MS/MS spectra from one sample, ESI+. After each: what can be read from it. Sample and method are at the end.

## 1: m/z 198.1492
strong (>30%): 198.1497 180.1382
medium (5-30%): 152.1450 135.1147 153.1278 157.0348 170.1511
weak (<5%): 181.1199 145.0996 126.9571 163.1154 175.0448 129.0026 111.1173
The ion is C11H20NO2+. A better scan would help confirm this. Confidence 0.96. Retention time: 14.4 min.
Ranked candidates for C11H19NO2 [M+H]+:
  azacyclododecane-2,12-dione, O=C1CCCCCCCCCC(=O)N1: 0.10
  something else: 0.90
Annotated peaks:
  152.1450: C10H18N+ (CH2O2 lost)
  153.1278: C10H17O+ (CH3NO lost)
  180.1382: C11H18NO+ (H2O lost)
  198.1497: C11H20NO2+ (precursor)

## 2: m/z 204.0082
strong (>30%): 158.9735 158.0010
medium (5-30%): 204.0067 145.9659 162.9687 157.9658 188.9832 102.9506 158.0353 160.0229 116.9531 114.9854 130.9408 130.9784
Likely inorganic or metal-containing ion. Confidence 0.80. Retention time: 14.3 min.

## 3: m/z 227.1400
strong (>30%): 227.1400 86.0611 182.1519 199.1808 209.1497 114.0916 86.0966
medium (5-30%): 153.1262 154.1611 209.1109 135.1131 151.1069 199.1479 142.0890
Low-mass fragments fit 151.1069 C5H15N2O3+, 86.0966 C5H12N+, 86.0611 C4H8NO+. Commonly read as 86.0966 (leucine or isoleucine immonium), though other structures fit. Retention time: 13.9 min.

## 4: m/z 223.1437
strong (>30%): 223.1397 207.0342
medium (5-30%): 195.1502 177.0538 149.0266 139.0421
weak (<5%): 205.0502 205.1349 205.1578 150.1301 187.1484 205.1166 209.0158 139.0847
Likely siloxane background ion. Confidence 0.95. Retention time: 14.3 min.

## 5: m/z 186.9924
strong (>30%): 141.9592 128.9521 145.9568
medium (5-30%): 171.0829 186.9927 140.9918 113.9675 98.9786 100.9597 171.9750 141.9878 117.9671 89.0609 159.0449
Likely inorganic or metal-containing ion. Confidence 0.80. Retention time: 14.2 min.

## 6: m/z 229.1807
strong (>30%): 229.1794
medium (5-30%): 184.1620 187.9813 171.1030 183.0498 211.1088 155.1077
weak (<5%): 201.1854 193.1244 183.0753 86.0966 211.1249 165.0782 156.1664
Precursor loses CO to 201.1854. Retention time: 14.5 min.

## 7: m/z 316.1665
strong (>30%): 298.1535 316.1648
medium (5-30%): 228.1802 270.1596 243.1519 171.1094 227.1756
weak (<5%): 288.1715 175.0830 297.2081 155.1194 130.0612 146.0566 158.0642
C17H22N3O3+; most likely C17H21N3O3 as [M+H]+. No structure assigned. A better scan would help confirm this. Confidence 0.88. Retention time: 14.5 min.
Ranked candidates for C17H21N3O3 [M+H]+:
  CC(C)CC1NC(=O)C2CC3(O)c4ccccc4NC3N2C1=O: 0.19
  CCC(C)C1NC(=O)C2CC3(O)c4ccccc4NC3N2C1=O (in silico): 0.04
  something else: 0.77
Annotated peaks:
  243.1519: C15H19N2O+ (C2H3NO2 lost)
  270.1596: C16H20N3O+ (CH2O2 lost)
  288.1715: C16H22N3O2+ (CO lost)
  298.1535: C17H20N3O2+ (H2O lost)
  316.1648: C17H22N3O3+ (precursor)

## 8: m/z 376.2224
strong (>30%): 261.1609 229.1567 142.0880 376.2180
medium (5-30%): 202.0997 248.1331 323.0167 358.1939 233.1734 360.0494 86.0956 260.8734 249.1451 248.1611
C20H30N3O4+; most likely C20H29N3O4 as [M+H]+. No structure assigned. Confidence 0.77. Retention time: 14.1 min.
Ranked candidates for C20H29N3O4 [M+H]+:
  CC(C)C(C(=O)N1CCCC1C(=O)O)N(C)C(=O)C(N)Cc1ccccc1 (in silico): 0.20
  something else: 0.80
Annotated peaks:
  86.0956: C5H12N+
  142.0880: C7H12NO2+
  229.1567: C11H21N2O3+
  248.1611: C10H22N3O4+
  261.1609: C15H21N2O2+

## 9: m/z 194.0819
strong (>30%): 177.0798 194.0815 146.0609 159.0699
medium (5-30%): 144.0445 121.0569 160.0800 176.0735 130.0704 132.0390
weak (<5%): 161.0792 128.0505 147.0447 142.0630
Best ion formula, uncertain: C10H12NO3+. A better scan would help confirm this. Confidence 0.71. Retention time: 14.2 min.
Annotated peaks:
  144.0445: C9H6NO+ (CH6O2 lost)
  146.0609: C9H8NO+ (CH4O2 lost)
  194.0815: C10H12NO3+ (precursor)

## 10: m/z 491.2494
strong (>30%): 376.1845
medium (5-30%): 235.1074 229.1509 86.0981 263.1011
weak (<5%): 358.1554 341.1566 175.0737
C24H35N4O7+; most likely C24H34N4O7 as [M+H]+. No structure assigned. Confidence 0.84. Retention time: 14.4 min.
Ranked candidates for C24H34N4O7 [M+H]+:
  CC(C)CC(NC(=O)C(Cc1ccccc1)NC(=O)C(N)CC(=O)O)C(=O)N1CCCC1C(=O)O (in silico): 0.07
  CCC(C)C(NC(=O)C(Cc1ccccc1)NC(=O)C(N)CC(=O)O)C(=O)N1CCCC1C(=O)O (in silico): 0.06
  something else: 0.87
Annotated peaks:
  86.0981: C5H12N+
  235.1074: C12H15N2O3+
  376.1845: C19H26N3O5+

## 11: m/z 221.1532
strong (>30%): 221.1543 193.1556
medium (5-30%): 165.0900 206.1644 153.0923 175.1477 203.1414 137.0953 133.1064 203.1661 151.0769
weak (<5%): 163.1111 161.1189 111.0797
Best ion formula, uncertain: C14H21O2+. A better scan would help confirm this. Retention time: 14.5 min.

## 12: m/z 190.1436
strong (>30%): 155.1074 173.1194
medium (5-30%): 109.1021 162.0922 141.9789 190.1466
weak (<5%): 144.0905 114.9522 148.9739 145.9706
Best ion formula, uncertain: C9H20NO3+. A better scan would help confirm this. Confidence 0.70. Retention time: 14.6 min.
Annotated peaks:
  109.1021: C8H13+ (CH7NO3 lost)
  155.1074: C9H15O2+ (H2O + NH3 lost)

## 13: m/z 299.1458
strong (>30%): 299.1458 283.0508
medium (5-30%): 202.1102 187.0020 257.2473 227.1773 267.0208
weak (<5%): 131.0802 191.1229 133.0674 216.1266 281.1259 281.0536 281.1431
Best ion formula, uncertain: C13H24NaO6+. This ion alone may not settle the call. Retention time: 14.3 min.

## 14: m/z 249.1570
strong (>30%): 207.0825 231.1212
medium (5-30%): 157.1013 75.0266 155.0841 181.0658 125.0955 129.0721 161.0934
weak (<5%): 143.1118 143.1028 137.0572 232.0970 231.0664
Best ion formula, uncertain: C12H22N2NaO2+. This ion alone may not settle the call. Retention time: 14.5 min.

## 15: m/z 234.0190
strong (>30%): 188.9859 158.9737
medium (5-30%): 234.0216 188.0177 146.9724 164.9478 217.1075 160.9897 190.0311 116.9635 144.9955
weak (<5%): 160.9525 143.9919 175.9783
Likely inorganic or metal-containing ion. A better scan would help confirm this. Confidence 0.69. Retention time: 14.2 min.

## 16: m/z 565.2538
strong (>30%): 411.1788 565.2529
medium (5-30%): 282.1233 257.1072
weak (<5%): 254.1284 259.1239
Best ion formula, uncertain: C32H33N6O4+. Confidence 0.58. Retention time: 13.9 min.
Ranked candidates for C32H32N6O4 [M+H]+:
  O=C1NC(Cc2cn(C34CC5C(=O)N6CCCC6C(=O)N5C3Nc3ccccc34)c3ccccc23)C(=O)N2CCCC12 (in silico): 0.11
  Iso-naseseazine B, O=C1NC(Cc2c[nH]c3cc(C45CC6C(=O)N7CCCC7C(=O)N6C4Nc4ccccc45)ccc23)C(=O)N2CCCC12: 0.08
  something else: 0.81
Annotated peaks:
  254.1284: C15H16N3O+
  257.1072: C18H13N2+
  282.1233: C16H16N3O2+
  565.2529: C32H33N6O4+ (precursor)

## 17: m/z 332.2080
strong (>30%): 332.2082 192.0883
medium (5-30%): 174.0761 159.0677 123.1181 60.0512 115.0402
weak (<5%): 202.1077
Formula candidates: C16H30NO6+, score 0.56. Assuming C16H30NO6+: peaks explained: 192.0883 C7H14NO5+, 174.0761 C7H12NO4+, 123.1181 C9H15+, 115.0402 C5H7O3+. Retention time: 14.2 min.

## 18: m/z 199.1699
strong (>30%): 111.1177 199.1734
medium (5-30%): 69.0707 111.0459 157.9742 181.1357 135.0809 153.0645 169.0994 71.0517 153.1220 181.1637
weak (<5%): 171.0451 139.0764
Best ion formula, uncertain: C12H23O2+. A better scan would help confirm this. Confidence 0.87. Retention time: 14.1 min.
Ranked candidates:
  1-Octen-3-yl butyrate, C=CC(CCCCC)OC(=O)CCC as [M+H]+: 0.11
  CC(C)C(=O)OCC(C)(C)C(O)C(C)C as [M+H-H2O]+: 0.03
  something else: 0.86
Annotated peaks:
  69.0707: C5H9+
  111.1177: C8H15+ (C4H8O2 lost)

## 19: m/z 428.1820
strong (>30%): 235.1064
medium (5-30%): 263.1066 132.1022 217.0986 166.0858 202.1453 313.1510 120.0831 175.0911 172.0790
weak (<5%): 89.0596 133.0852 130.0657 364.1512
[M+H]+ of C22H25N3O6; probably Asp-Phe-Phe, NC(CC(=O)O)C(=O)NC(Cc1ccccc1)C(=O)NC(Cc1ccccc1)C(=O)O or a near isomer. Confidence 0.73. Retention time: 14.3 min.
Ranked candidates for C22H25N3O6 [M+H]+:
  Asp-Phe-Phe, NC(CC(=O)O)C(=O)NC(Cc1ccccc1)C(=O)NC(Cc1ccccc1)C(=O)O: 0.73
  something else: 0.27
Annotated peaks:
  130.0657: C9H8N+
  132.1022: C6H14NO2+
  166.0858: C9H12NO2+
  202.1453: C10H20NO3+
  217.0986: C12H13N2O2+
  235.1064: C12H15N2O3+
  263.1066: C18H15O2+
  364.1512: C17H22N3O6+ (C5H4 lost)

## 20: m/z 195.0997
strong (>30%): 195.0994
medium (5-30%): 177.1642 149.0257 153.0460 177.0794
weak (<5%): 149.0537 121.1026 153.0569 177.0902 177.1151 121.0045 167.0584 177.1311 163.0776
Best ion formula, uncertain: C9H16NaO3+. This ion alone may not settle the call. Retention time: 14.5 min.

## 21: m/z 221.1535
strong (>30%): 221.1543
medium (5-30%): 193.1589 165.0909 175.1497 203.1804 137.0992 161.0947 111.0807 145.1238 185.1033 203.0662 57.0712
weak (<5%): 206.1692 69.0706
C14H21O2+; most likely C14H20O2 as [M+H]+. No structure assigned. Confidence 0.87. Retention time: 14.1 min.
Ranked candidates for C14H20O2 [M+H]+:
  2,6-Di-tert-butyl-1,4-benzoquinone, CC(C)(C)C1=CC(=O)C=C(C(C)(C)C)C1=O: 0.15
  3,5-Di-tert-butyl-o-benzoquinone, CC(C)(C)C1=CC(=O)C(=O)C(C(C)(C)C)=C1: 0.11
  CC(C)(C)C1=CC(=O)C(C(C)(C)C)=CC1=O: 0.05
  something else: 0.69
Annotated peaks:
  57.0712: C4H9+
  69.0706: C5H9+
  111.0807: C7H11O+
  145.1238: C8H17O2+ (C6H4 lost)
  165.0909: C10H13O2+ (C4H8 lost)
  175.1497: C13H19+ (CH2O2 lost)
  193.1589: C13H21O+ (CO lost)
  221.1543: C14H21O2+ (precursor)

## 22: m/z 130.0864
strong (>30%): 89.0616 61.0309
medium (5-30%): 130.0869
Best ion formula, uncertain: C6H12NO2+. A better scan would help confirm this. Some main peaks are unassigned, so the spectrum may be mixed. Retention time: 14.0 min.

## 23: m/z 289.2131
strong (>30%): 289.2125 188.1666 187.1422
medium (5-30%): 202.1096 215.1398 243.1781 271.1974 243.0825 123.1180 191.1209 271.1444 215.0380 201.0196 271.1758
The ion is C14H29N2O4+. A better scan would help confirm this. Retention time: 14.2 min.

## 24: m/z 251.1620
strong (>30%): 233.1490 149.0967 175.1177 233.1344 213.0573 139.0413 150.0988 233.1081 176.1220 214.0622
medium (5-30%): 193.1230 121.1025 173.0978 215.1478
Unknown. Retention time: 13.9 min.

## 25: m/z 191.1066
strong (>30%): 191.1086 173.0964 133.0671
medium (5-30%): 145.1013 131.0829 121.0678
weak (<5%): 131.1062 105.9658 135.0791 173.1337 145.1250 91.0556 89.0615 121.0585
Best ion formula, uncertain: C12H15O2+. A better scan would help confirm this. Confidence 0.87. Retention time: 14.1 min.
Ranked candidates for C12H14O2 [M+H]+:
  CC12CCC(Cc3ccc(O)cc31)O2: 0.12
  CC12CCC(Cc3cc(O)ccc31)O2: 0.08
  Butylphthalide, CCCCC1OC(=O)c2ccccc21: 0.05
  something else: 0.75
Annotated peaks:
  145.1013: C11H13+ (CH2O2 lost)
  173.0964: C12H13O+ (H2O lost)
  191.1086: C12H15O2+ (precursor)

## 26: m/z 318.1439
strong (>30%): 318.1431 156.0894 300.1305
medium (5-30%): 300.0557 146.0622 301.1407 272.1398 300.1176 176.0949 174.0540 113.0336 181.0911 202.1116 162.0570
Precursor loses CH2O2 to 272.1398, C6H10O5 to 156.0894. Low-mass fragments fit 113.0336 C4H5N2O2+. Retention time: 14.0 min.

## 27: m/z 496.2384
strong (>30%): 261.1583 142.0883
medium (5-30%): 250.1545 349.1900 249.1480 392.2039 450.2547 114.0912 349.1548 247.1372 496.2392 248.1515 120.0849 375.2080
Tentatively Silodosin, CC(Cc1cc2c(c(C(N)=O)c1)N(CCCO)CC2)NCCOc1ccccc1OCC(F)(F)F (C25H32F3N3O4, [M+H]+). A better scan would help confirm this. Confidence 0.62. Retention time: 14.0 min.
Ranked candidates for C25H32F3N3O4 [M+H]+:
  Silodosin, CC(Cc1cc2c(c(C(N)=O)c1)N(CCCO)CC2)NCCOc1ccccc1OCC(F)(F)F: 0.62
  something else: 0.38
Annotated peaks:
  114.0912: C6H12NO+
  496.2392: C25H33F3N3O4+ (precursor)

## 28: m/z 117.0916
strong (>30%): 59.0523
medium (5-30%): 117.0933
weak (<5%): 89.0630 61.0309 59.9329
Best ion formula, uncertain: C6H13O2+. A better scan would help confirm this. Some main peaks are unassigned, so the spectrum may be mixed. Retention time: 14.5 min.

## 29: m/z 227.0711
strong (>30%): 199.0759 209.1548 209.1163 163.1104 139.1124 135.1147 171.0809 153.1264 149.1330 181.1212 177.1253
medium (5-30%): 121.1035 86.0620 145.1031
Precursor loses CO to 199.0759. Retention time: 14.1 min.

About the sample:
MS platform: TripleTOF 5600
Study design: Aspergillus sydowii was grown at optimal (1 M) and saturated (5.13 M) NaCl to study the metabolome under hypersaline stress. Culture supernatants were compared with their matching salt media controls without the fungus.
Treatment: 5.13 M NaCl
Material: culture medium
Method: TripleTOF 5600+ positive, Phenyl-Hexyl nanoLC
Run type: medium control
Data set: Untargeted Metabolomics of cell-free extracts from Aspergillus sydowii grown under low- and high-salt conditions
Tags: untargeted metabolomics, exometabolome, aspergillus
